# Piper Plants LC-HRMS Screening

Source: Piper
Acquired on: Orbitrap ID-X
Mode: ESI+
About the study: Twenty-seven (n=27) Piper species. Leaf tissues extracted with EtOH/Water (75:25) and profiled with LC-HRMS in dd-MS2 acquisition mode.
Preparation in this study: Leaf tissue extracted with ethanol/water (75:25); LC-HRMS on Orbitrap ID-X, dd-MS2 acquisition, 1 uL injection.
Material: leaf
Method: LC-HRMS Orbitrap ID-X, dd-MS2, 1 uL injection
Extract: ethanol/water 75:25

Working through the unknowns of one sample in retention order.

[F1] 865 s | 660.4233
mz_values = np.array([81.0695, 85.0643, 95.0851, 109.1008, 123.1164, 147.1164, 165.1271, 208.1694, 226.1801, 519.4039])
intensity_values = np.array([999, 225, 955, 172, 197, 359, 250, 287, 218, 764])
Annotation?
Best ion formula, uncertain: C34H63NO9P+.
Peak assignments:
- 81.0695 C6H9+
- 85.0643 C5H9O+
- 95.0851 C7H11+
- 109.1008 C8H13+
- 123.1164 C9H15+
- 147.1164 C11H15+
- 165.1271 C11H17O+
- 208.1694 C13H22NO+
- 226.1801 C13H24NO2+
- 519.4039 C32H55O5+ (C2H8NO4P lost)

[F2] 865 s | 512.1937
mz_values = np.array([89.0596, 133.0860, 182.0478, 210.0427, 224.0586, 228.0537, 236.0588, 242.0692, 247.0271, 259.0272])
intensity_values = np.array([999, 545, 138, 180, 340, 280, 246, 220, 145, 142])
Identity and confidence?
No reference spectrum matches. Candidate ion formulas, none certain: C24H34NO9S+ (100% of fragment height). Fragments with one fitting formula: 133.0860 C6H13O3+, 89.0596 C4H9O2+.

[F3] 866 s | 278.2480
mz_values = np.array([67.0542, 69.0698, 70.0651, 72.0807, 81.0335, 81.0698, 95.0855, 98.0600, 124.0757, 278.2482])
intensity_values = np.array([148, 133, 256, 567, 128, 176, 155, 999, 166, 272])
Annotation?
Likely the lipid FA 14:2 amide of pyrrolidine (C18H31NO, [M+H]+). Estimated probability 0.78.
Peak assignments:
- 67.0542 C5H7+
- 69.0698 C5H9+
- 70.0651 C4H8N+
- 72.0807 C4H10N+
- 81.0335 C5H5O+ (C13H27N lost)
- 81.0698 C6H9+ (C12H23NO lost)
- 95.0855 C7H11+ (C11H21NO lost)
- 98.0600 C5H8NO+ (C13H24 lost)
- 124.0757 C7H10NO+ (C11H22 lost)
- 278.2482 precursor

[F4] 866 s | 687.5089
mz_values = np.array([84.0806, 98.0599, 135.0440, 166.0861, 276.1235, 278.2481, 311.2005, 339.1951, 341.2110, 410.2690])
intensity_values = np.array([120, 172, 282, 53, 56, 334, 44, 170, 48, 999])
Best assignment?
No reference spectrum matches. Candidate ion formulas, none certain: C37H72N2O7P+ (100% of fragment height). Fragments with one fitting formula: 98.0599 C5H8NO+, 84.0806 C5H10N+.

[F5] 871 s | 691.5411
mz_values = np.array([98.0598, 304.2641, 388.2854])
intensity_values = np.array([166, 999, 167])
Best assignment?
Best ion formula, uncertain: C44H71N2O4+. Estimated probability 0.51.
Peak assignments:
- 98.0598 C5H8NO+
- 304.2641 C20H34NO+
- 388.2854 C24H38NO3+

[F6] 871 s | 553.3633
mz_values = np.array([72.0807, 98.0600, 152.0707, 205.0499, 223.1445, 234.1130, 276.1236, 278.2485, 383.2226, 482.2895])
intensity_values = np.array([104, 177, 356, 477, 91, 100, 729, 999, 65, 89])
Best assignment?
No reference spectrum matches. Candidate ion formulas, none certain: C33H49N2O5+ (98% of fragment height). Fragments with one fitting formula: 152.0707 C8H10NO2+, 98.0600 C5H8NO+, 72.0807 C4H10N+.

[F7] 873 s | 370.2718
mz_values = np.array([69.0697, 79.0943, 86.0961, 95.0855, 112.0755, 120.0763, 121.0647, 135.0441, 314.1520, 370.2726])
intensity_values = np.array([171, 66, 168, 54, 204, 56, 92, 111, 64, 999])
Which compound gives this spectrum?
Ion C22H37NNaO2+, likely [M+Na]+ of C22H37NO2; structure open. This ion alone may not settle the call. Estimated probability 0.75.
Peak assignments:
- 69.0697 C5H9+
- 86.0961 C5H12N+
- 95.0855 C7H11+
- 112.0755 C6H10NO+
- 121.0647 C8H9O+
- 135.0441 C8H7O2+
- 370.2726 precursor

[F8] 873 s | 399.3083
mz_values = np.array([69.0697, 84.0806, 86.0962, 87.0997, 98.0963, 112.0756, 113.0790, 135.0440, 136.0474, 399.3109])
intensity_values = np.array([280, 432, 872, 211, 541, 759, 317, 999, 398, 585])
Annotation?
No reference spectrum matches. Formula: undetermined. Fragments with one fitting formula: 112.0756 C6H10NO+, 98.0963 C6H12N+, 86.0962 C5H12N+, 84.0806 C5H10N+, 69.0697 C5H9+.

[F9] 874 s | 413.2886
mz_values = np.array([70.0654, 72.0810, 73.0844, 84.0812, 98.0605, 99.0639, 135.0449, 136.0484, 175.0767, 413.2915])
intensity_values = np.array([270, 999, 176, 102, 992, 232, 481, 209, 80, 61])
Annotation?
Ion C26H38NO3+, likely [M+H]+ of C26H37NO3; structure open. What was isolated is the M+1 isotope of that ion. Estimated probability 0.71.

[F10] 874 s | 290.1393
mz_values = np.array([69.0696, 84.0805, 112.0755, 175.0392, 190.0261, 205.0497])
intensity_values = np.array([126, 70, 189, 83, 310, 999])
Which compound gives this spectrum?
[M+H]+ of C16H19NO4; a weak lead is COc1cc2c(cc1C=CC(=O)N1CCCCC1)OCO2 or something close to it. Estimated probability 0.52.
Peak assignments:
- 69.0696 C5H9+
- 84.0805 C5H10N+
- 112.0755 C6H10NO+ (C10H10O3 lost)
- 175.0392 C10H7O3+ (C6H13NO lost)
- 190.0261 C10H6O4+•
- 205.0497 C11H9O4+ (C5H11N lost)
Ranked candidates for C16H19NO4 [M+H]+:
- COc1cc2c(cc1C=CC(=O)N1CCCCC1)OCO2, p=0.40
- COc1cc(C=CC(=O)N2CCCCC2)cc2c1OCO2, p=0.04
- not listed, p=0.56

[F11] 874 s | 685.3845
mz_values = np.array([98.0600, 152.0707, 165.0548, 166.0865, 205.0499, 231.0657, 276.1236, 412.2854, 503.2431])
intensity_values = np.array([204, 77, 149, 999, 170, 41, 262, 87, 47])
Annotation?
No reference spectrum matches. Formula: undetermined. Fragments with one fitting formula: 166.0865 C9H12NO2+, 152.0707 C8H10NO2+, 98.0600 C5H8NO+.

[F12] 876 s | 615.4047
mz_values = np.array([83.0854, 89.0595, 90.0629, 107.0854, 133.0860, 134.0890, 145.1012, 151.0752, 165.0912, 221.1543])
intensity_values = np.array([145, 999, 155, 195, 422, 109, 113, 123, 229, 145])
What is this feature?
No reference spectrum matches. Formula: undetermined. Fragments with one fitting formula: 165.0912 C10H13O2+, 145.1012 C11H13+, 133.0860 C6H13O3+, 107.0854 C8H11+, 89.0595 C4H9O2+, 83.0854 C6H11+.

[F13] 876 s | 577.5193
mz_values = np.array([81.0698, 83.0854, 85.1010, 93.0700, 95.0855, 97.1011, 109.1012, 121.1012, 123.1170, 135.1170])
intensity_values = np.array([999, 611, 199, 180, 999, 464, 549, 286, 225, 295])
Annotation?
Best ion formula, uncertain: C37H69O4+.
Peak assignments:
- 81.0698 C6H9+
- 83.0854 C6H11+
- 85.1010 C6H13+
- 93.0700 C7H9+
- 95.0855 C7H11+
- 97.1011 C7H13+
- 109.1012 C8H13+
- 121.1012 C9H13+
- 123.1170 C9H15+
- 135.1170 C10H15+

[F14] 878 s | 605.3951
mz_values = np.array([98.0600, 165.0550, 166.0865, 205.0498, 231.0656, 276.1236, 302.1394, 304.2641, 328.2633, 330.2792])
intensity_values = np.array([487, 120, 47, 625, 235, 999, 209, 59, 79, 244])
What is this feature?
Ion formula C40H54NaO3+; adduct and structure open. This ion alone may not settle the call. Much of the strong signal is not assigned to this ion.

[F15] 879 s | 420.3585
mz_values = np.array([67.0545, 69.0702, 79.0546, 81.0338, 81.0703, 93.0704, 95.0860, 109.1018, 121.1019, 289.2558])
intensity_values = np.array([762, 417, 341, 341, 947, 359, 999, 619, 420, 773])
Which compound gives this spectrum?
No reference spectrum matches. Formula: undetermined. Fragments with one fitting formula: 95.0860 C7H11+, 93.0704 C7H9+, 81.0703 C6H9+, 81.0338 C5H5O+, 79.0546 C6H7+, 69.0702 C5H9+, 67.0545 C5H7+.

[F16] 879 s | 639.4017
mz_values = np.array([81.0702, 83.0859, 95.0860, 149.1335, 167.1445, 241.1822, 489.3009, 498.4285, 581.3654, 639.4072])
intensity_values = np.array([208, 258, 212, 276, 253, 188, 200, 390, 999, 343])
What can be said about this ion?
Best ion formula, uncertain: C40H56NaO5+. This ion alone may not settle the call.

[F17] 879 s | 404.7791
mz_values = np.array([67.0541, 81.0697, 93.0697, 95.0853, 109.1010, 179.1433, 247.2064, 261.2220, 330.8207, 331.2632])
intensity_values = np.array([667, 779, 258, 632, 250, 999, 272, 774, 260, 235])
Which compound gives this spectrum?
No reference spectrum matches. Formula: undetermined. Fragments with one fitting formula: 109.1010 C8H13+, 95.0853 C7H11+, 93.0697 C7H9+, 81.0697 C6H9+, 67.0541 C5H7+.

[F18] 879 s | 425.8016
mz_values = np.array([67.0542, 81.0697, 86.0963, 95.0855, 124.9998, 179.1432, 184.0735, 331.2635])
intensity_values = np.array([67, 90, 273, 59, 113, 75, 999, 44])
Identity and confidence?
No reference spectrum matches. Formula: undetermined. Fragments with one fitting formula: 95.0855 C7H11+, 86.0963 C5H12N+, 81.0697 C6H9+, 67.0542 C5H7+.

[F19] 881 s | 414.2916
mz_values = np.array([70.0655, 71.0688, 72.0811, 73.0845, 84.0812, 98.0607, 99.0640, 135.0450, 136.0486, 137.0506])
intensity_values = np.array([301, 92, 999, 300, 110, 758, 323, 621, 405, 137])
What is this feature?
Best ion formula, uncertain: C26H38NO3+. What was isolated is the M+2 isotope of that ion. Estimated probability 0.69.

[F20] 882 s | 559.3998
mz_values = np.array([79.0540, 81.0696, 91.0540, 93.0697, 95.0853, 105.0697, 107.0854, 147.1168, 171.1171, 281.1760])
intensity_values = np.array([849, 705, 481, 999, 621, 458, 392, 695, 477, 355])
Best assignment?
Best ion formula, uncertain: C34H55O6+. Estimated probability 0.81.
Peak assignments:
- 79.0540 C6H7+
- 81.0696 C6H9+
- 91.0540 C7H7+
- 93.0697 C7H9+
- 95.0853 C7H11+
- 105.0697 C8H9+
- 107.0854 C8H11+
- 147.1168 C11H15+
- 171.1171 C13H15+

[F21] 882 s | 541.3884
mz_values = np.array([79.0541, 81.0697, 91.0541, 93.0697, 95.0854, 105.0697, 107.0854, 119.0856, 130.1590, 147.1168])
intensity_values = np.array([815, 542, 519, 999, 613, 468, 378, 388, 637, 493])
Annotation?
Best ion formula, uncertain: C34H53O5+.
Peak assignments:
- 79.0541 C6H7+
- 81.0697 C6H9+
- 91.0541 C7H7+
- 93.0697 C7H9+
- 95.0854 C7H11+
- 105.0697 C8H9+
- 107.0854 C8H11+
- 119.0856 C9H11+
- 147.1168 C11H15+

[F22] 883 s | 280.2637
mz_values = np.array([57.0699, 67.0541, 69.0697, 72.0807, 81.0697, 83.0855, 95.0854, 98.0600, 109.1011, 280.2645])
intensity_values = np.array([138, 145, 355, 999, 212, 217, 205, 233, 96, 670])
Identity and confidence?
Ion C18H34NO+, likely [M+H]+ of C18H33NO; structure open. Likely class: Pyrrolidines. Estimated probability 0.82.
Peak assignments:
- 57.0699 C4H9+
- 67.0541 C5H7+
- 69.0697 C5H9+
- 72.0807 C4H10N+
- 81.0697 C6H9+ (C12H25NO lost)
- 83.0855 C6H11+ (C12H23NO lost)
- 95.0854 C7H11+ (C11H23NO lost)
- 98.0600 C5H8NO+ (C13H26 lost)
- 109.1011 C8H13+ (C10H21NO lost)
- 280.2645 precursor

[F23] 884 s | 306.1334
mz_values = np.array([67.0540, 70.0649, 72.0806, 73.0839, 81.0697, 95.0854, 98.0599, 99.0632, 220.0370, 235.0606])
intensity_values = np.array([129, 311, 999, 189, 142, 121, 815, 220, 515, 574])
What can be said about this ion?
[M+H]+ of C16H19NO5; a weak lead is COc1c(C=CC(=O)N2CCCC2)cc2c(c1OC)OCO2 or something close to it. Estimated probability 0.51.
Peak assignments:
- 67.0540 C5H7+
- 70.0649 C4H8N+
- 72.0806 C4H10N+
- 81.0697 C6H9+
- 95.0854 C7H11+
- 98.0599 C5H8NO+
- 220.0370 C11H8O5+•
- 235.0606 C12H11O5+ (C4H9N lost)
Ranked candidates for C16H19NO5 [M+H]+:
- COc1c(C=CC(=O)N2CCCC2)cc2c(c1OC)OCO2, p=0.13
- COc1cc(C=CC(=O)N2CCCC2)c(OC)c2c1OCO2, p=0.10
- not listed, p=0.77

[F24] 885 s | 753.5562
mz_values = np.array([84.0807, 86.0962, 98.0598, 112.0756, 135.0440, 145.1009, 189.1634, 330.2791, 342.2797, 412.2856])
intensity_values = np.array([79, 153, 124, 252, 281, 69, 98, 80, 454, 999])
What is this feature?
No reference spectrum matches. Formula: undetermined. Fragments with one fitting formula: 145.1009 C11H13+, 112.0756 C6H10NO+, 98.0598 C5H8NO+, 86.0962 C5H12N+, 84.0807 C5H10N+.

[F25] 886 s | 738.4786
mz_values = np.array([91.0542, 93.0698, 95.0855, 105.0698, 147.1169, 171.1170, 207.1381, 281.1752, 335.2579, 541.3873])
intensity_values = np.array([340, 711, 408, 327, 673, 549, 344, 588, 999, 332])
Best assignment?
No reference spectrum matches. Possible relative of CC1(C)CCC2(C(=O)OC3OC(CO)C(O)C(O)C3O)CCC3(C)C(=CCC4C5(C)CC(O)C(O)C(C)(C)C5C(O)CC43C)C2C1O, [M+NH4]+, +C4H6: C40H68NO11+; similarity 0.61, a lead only. Candidate ion formulas, none certain: C40H68NO11+ (100% of fragment height). If C40H68NO11+: assigned ions: 541.3873 C34H53O5+, 335.2579 C21H35O3+, 281.1752 C16H25O4+, 207.1381 C13H19O2+, 171.1170 C13H15+, 147.1169 C11H15+, 105.0698 C8H9+, 95.0855 C7H11+, 93.0698 C7H9+, 91.0542 C7H7+.

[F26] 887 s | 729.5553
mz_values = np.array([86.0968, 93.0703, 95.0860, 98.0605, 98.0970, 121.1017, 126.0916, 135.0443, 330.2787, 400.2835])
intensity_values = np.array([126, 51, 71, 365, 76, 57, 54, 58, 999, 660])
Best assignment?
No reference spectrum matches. Candidate ion formulas, none certain: C40H78N2O7P+ (96% of fragment height). Fragments with one fitting formula: 126.0916 C7H12NO+, 121.1017 C9H13+, 98.0970 C6H12N+, 98.0605 C5H8NO+, 95.0860 C7H11+, 93.0703 C7H9+, 86.0968 C5H12N+.

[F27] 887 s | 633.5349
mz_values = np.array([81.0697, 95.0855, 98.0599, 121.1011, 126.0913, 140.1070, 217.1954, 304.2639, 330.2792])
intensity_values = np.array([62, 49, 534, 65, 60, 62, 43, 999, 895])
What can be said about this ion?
Best ion formula, uncertain: C42H69N2O2+. Estimated probability 0.65.
Peak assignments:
- 81.0697 C6H9+
- 95.0855 C7H11+
- 98.0599 C5H8NO+
- 121.1011 C9H13+
- 126.0913 C7H12NO+
- 140.1070 C8H14NO+
- 217.1954 C16H25+
- 304.2639 C20H34NO+
- 330.2792 C22H36NO+
Ranked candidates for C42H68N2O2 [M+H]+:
- CCCCCC=CCC=CCC=CCC=CCCCC(=O)NCCNC(=O)CCCC=CCC=CCC=CCC=CCCCCC, p=0.07
- Mebolazine, CC1CC2(C)C(CCC3C2CCC2(C)C3CCC2(C)O)CC1=NN=C1CC2CCC3C(CCC4(C)C3CCC4(C)O)C2(C)CC1C, p=0.03
- not listed, p=0.90

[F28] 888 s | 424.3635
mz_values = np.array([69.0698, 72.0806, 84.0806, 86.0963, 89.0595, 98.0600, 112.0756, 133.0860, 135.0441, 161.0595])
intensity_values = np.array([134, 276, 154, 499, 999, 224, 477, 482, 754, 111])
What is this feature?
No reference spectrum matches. Formula: undetermined. Fragments with one fitting formula: 133.0860 C6H13O3+, 112.0756 C6H10NO+, 98.0600 C5H8NO+, 89.0595 C4H9O2+, 86.0963 C5H12N+, 84.0806 C5H10N+, 72.0806 C4H10N+, 69.0698 C5H9+.

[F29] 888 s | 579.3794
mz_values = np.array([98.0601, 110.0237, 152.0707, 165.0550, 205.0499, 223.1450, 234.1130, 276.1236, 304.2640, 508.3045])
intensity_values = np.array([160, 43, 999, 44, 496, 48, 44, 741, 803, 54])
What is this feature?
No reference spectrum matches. Candidate ion formulas, none certain: C35H51N2O5+ (97% of fragment height). If C35H51N2O5+: peaks explained: 508.3045 C31H42NO5+, 304.2640 C20H34NO+, 276.1236 C15H18NO4+, 234.1130 C13H16NO3+, 205.0499 C11H9O4+, 165.0550 C9H9O3+, 152.0707 C8H10NO2+, 110.0237 C5H4NO2+, 98.0601 C5H8NO+.

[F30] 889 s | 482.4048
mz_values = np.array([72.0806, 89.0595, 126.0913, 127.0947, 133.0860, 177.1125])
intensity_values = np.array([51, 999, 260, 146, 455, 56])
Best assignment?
Ion formula C25H56NO7+; adduct and structure open. Likely class: Organooxygen compounds. A better scan would help confirm this. Estimated probability 0.95.

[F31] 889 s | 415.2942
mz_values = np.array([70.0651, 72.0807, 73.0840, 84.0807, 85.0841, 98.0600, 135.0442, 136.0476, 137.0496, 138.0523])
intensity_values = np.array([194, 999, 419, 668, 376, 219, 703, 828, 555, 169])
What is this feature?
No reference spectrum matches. Formula: undetermined. Fragments with one fitting formula: 98.0600 C5H8NO+, 84.0807 C5H10N+, 72.0807 C4H10N+, 70.0651 C4H8N+.

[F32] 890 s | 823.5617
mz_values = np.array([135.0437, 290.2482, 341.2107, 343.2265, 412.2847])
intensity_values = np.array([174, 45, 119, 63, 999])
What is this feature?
Ion C52H75N2O6+, likely [2M+H]+ of C26H37NO3; structure open. This ion alone may not settle the call. Estimated probability 0.81.
Peak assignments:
- 135.0437 C8H7O2+
- 290.2482 C19H32NO+
- 341.2107 C22H29O3+
- 343.2265 C22H31O3+
- 412.2847 C26H38NO3+

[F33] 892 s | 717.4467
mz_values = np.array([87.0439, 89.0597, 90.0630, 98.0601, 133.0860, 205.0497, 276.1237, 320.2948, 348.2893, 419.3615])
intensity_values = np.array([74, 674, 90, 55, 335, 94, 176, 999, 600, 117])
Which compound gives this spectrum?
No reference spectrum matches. Formula: undetermined. Fragments with one fitting formula: 133.0860 C6H13O3+, 98.0601 C5H8NO+, 89.0597 C4H9O2+, 87.0439 C4H7O2+.

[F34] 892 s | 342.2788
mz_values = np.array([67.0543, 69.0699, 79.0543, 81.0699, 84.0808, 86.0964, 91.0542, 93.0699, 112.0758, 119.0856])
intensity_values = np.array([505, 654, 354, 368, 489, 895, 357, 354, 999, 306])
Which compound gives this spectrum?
Tentatively the lipid FA 18:5 amide of piperidine (C23H35NO, [M+H]+). Estimated probability 0.77.
Peak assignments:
- 67.0543 C5H7+
- 69.0699 C5H9+
- 79.0543 C6H7+
- 81.0699 C6H9+
- 84.0808 C5H10N+
- 86.0964 C5H12N+
- 91.0542 C7H7+
- 93.0699 C7H9+
- 112.0758 C6H10NO+
- 119.0856 C9H11+
